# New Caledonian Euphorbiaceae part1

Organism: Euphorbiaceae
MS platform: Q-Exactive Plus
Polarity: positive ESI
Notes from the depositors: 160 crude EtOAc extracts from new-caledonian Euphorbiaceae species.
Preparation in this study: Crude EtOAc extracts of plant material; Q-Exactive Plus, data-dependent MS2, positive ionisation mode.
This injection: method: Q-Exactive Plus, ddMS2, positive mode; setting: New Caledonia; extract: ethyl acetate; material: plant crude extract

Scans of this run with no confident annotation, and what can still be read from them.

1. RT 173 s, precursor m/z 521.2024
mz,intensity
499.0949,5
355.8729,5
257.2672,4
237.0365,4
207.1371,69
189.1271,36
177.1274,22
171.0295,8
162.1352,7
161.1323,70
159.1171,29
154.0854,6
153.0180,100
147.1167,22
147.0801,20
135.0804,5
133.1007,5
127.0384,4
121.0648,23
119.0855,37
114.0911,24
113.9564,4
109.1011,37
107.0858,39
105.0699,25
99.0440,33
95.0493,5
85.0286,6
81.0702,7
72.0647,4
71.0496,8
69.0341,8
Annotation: By mass alone: 171.0295 C7H7O5+, 161.1323 C12H17+, 159.1171 C12H15+, 147.1167 C11H15+, 147.0801 C10H11O+, 121.0648 C8H9O+, 119.0855 C9H11+, 114.0911 C6H12NO+, 109.1011 C8H13+, 107.0858 C8H11+, 105.0699 C8H9+, 99.0440 C5H7O2+, 95.0493 C6H7O+, 85.0286 C4H5O2+, 81.0702 C6H9+, 71.0496 C4H7O+, 69.0341 C4H5O+.

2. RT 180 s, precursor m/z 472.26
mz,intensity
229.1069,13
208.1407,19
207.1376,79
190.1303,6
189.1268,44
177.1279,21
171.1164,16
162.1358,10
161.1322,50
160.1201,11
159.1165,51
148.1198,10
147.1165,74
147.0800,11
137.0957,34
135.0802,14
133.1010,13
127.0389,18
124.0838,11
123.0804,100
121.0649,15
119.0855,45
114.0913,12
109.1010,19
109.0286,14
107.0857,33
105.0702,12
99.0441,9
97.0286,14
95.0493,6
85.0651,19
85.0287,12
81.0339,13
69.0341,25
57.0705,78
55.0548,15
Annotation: By mass alone: 161.1322 C12H17+, 159.1165 C12H15+, 147.1165 C11H15+, 135.0802 C9H11O+, 127.0389 C6H7O3+, 123.0804 C8H11O+, 121.0649 C8H9O+, 119.0855 C9H11+, 114.0913 C6H12NO+, 109.1010 C8H13+, 109.0286 C6H5O2+, 107.0857 C8H11+, 105.0702 C8H9+, 99.0441 C5H7O2+, 97.0286 C5H5O2+, 95.0493 C6H7O+, 85.0651 C5H9O+, 85.0287 C4H5O2+, 81.0339 C5H5O+, 69.0341 C4H5O+, 57.0705 C4H9+, 55.0548 C4H7+.

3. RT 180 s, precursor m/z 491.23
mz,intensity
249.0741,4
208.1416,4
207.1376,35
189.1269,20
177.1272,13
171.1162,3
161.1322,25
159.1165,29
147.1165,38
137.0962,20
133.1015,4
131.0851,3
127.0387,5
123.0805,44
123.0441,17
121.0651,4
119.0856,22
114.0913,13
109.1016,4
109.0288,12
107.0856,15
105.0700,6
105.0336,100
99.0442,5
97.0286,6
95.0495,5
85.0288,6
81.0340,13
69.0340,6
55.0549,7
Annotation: By mass alone: 161.1322 C12H17+, 159.1165 C12H15+, 147.1165 C11H15+, 137.0962 C9H13O+, 123.0805 C8H11O+, 123.0441 C7H7O2+, 119.0856 C9H11+, 114.0913 C6H12NO+, 109.0288 C6H5O2+, 107.0856 C8H11+, 105.0700 C8H9+, 97.0286 C5H5O2+, 85.0288 C4H5O2+, 81.0340 C5H5O+, 69.0340 C4H5O+.
